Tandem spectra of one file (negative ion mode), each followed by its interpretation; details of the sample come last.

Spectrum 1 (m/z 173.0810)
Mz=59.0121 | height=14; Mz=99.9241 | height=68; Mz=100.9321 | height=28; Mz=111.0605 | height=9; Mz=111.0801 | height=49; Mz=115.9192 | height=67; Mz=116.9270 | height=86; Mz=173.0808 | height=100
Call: Reads as inorganic or metal-containing ion. It comes off at 7.0 min. Energy setting: 21.5.

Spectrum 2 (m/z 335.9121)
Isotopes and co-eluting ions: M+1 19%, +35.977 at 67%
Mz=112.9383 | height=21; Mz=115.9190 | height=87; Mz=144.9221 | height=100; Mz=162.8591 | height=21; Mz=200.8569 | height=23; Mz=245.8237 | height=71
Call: Reads as inorganic or metal-containing ion. It comes off at 7.0 min. Energy setting: 21.5.

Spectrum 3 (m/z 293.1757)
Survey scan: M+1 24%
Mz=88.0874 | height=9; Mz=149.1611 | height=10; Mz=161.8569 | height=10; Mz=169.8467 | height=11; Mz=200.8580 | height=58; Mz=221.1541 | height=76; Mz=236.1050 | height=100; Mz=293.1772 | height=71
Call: Likely formula C17H26O4 ([M-H]-, ion C17H25O4-). This scan alone may not settle the call. It comes off at 7.0 min. Energy setting: 21.5.
Candidates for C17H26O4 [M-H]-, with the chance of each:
- CC(C)(C)C1=CC(O)(CCC(=O)O)C=C(C(C)(C)C)C1=O: 0.33
- CCOC(=O)C1=CC(O)(C(C)(C)C)C(=O)C(C(C)(C)C)=C1: 0.04
- (3,5-ditert-butyl-4-hydroxyphenyl) 3-hydroxypropanoate, CC(C)(C)c1cc(OC(=O)CCO)cc(C(C)(C)C)c1O: 0.04
- other: 0.59
Annotated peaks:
- 293.1772: precursor
- 236.1050: C13H16O4-•
- 221.1541: C14H21O2- loss of C3H4O2

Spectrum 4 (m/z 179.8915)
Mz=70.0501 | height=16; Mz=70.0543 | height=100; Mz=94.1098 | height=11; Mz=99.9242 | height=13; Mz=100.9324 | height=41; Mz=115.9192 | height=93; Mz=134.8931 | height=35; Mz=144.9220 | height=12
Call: Reads as inorganic or metal-containing ion. It comes off at 7.0 min. Energy setting: 21.5.

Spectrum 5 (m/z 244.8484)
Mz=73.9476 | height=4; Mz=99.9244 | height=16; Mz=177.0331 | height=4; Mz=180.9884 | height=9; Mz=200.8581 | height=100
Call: Reads as inorganic or metal-containing ion. This scan alone may not settle the call. It comes off at 7.0 min. Energy setting: 21.5.

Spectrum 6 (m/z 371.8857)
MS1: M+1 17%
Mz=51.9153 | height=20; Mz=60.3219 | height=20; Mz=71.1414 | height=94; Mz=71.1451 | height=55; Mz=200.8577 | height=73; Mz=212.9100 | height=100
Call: Reads as inorganic or metal-containing ion. This scan alone may not settle the call. It comes off at 7.0 min. Energy setting: 21.5.

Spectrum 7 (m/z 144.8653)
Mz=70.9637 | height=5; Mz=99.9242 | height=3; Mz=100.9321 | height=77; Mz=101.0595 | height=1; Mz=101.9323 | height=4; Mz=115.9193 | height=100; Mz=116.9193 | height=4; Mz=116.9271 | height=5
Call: Reads as inorganic or metal-containing ion. The spectrum may be mixed. It comes off at 7.1 min. Energy setting: 21.5.

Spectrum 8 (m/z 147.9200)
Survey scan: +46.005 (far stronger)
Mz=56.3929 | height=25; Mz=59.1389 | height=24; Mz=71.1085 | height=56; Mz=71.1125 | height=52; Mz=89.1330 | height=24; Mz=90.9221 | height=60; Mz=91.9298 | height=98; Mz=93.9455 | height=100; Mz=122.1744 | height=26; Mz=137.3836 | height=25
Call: Reads as inorganic or metal-containing ion. This scan alone may not settle the call. It comes off at 7.1 min. Energy setting: 21.5.

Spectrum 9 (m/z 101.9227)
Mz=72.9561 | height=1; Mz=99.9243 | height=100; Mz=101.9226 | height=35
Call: Reads as inorganic or metal-containing ion. This scan alone may not settle the call. The spectrum may be mixed. It comes off at 7.1 min. Energy setting: 21.5.

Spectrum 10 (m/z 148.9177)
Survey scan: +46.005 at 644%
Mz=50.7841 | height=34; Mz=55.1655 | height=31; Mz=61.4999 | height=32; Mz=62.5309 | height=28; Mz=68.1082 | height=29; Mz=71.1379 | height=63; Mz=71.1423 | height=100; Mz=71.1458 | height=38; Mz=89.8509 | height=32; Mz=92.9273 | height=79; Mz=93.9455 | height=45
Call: Reads as inorganic or metal-containing ion. This scan alone may not settle the call. It comes off at 7.1 min. Energy setting: 21.5.

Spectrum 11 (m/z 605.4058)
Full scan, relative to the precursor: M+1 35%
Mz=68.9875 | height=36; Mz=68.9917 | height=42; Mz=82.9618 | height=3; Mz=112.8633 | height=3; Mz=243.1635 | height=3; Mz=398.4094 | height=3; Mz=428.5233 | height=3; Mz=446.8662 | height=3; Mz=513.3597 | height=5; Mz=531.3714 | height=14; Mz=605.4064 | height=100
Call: The ion is C35H57O8-. This scan alone may not settle the call. It comes off at 7.1 min. Energy setting: 21.5.

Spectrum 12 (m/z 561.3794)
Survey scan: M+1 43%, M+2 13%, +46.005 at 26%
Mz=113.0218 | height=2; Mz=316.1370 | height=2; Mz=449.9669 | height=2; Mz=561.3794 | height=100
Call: Best ion formula, uncertain: C33H53O7-. This scan alone may not settle the call. It comes off at 7.1 min. Energy setting: 21.5.

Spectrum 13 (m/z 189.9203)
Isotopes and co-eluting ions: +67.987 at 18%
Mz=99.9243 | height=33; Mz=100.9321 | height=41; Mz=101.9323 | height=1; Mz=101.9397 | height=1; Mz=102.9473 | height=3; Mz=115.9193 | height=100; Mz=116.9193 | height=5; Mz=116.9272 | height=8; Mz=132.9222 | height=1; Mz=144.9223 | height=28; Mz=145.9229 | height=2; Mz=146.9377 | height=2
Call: Reads as inorganic or metal-containing ion. It comes off at 7.1 min. Energy setting: 21.5.

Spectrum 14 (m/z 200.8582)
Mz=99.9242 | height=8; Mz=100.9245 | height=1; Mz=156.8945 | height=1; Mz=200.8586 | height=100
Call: Reads as inorganic or metal-containing ion. This scan alone may not settle the call. It comes off at 7.1 min. Energy setting: 21.5.

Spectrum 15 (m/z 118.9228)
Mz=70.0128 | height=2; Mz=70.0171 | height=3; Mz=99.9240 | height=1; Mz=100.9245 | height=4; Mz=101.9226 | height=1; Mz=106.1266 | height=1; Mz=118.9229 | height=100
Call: Reads as inorganic or metal-containing ion. This scan alone may not settle the call. It comes off at 7.1 min. Energy setting: 21.5.

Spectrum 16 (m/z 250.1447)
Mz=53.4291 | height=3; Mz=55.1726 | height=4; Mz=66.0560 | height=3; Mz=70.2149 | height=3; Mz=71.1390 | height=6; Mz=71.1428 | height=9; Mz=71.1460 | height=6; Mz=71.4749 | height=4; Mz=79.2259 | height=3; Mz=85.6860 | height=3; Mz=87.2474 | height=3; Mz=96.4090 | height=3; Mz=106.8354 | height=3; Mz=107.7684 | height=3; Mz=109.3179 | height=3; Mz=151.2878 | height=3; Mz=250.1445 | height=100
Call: Reads as inorganic or metal-containing ion. This scan alone may not settle the call. It comes off at 7.1 min. Energy setting: 21.5.

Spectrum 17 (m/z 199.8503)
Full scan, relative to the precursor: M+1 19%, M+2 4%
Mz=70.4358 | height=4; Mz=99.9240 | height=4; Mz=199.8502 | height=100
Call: Reads as inorganic or metal-containing ion. This scan alone may not settle the call. It comes off at 7.1 min. Energy setting: 21.5.

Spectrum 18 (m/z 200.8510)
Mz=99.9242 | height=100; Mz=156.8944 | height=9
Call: Reads as inorganic or metal-containing ion. This scan alone may not settle the call. The spectrum may be mixed. It comes off at 7.1 min. Energy setting: 21.5.

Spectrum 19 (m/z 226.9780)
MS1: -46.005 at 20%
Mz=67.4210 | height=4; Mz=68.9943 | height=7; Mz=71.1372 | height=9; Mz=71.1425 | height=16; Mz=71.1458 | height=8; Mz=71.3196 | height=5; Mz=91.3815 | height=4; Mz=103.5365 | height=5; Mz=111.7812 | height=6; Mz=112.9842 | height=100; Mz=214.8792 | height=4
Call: Reads as inorganic or metal-containing ion. This scan alone may not settle the call. It comes off at 7.2 min. Energy setting: 21.5.

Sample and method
Organism or sample type: Solanum lycopersicum
Mass spectrometer: Thermo Q Exactive Plus Orbitrap
Run details: strain: Moneymaker; extract: isopropanol/chloroform/methanol lipid extraction; treatment: control (no waterlogging); material: roots; method: C30 reversed phase, negative mode
Dataset: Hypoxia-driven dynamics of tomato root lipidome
